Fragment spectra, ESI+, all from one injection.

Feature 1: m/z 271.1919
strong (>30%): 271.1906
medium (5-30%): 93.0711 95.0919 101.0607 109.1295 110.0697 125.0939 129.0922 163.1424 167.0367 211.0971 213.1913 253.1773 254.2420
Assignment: Tentative composition C15H27O4+. A better scan would help confirm this. Observed at 370 s.

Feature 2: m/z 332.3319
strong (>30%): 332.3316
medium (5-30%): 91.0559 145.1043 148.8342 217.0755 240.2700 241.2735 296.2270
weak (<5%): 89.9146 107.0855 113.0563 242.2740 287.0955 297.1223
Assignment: Tentative composition C23H42N+. Observed at 376 s.

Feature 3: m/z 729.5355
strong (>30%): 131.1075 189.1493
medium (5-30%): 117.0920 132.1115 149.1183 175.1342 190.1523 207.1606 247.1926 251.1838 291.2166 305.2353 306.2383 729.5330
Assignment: C37H77O13+; most likely C37H76O13 as [M+H]+. No structure assigned. Likely class: Organooxygen compounds. Observed at 378 s.
Ranked candidates for C37H76O13 [M+H]+: 0.20 COC(C)COC(C)COC(C)COC(C)COC(C)COC(C)COC(C)COC(C)COC(C)COC(C)COC(C)COC(C)CO; 0.07 COC(C)COC(C)COC(C)COC(C)COC(C)COC(C)COC(C)COC(C)COC(C)COC(C)COC(C)COOC(C)C; 0.06 COCC(C)OCC(C)OCC(C)OCC(C)OCC(C)OCC(C)OCC(C)OCC(C)OCC(C)OCC(C)OCC(C)OCC(C)O (in silico); 0.67 other
Peak formulas, by exact mass: 729.5330: C37H77O13+ precursor; 305.2353: C16H33O5+; 291.2166: C15H31O5+; 251.1838: C12H27O5+; 247.1926: C13H27O4+; 207.1606: C10H23O4+; 189.1493: C10H21O3+; 175.1342: C9H19O3+; 149.1183: C7H17O3+; 131.1075: C7H15O2+; 117.0920: C6H13O2+

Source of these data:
Source: Homo sapiens
Acquired on: maXis
Study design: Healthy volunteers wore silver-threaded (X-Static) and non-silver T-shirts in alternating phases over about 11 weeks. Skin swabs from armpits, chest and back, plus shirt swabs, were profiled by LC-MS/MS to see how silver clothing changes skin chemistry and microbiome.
Time: Week 10
Method: reverse phase C18, positive ESI, Maxis Impact II
Clinical group: healthy
Material: skin swab, armpit
Dataset: Lululemon clothes study
Tags: clothes, beauty
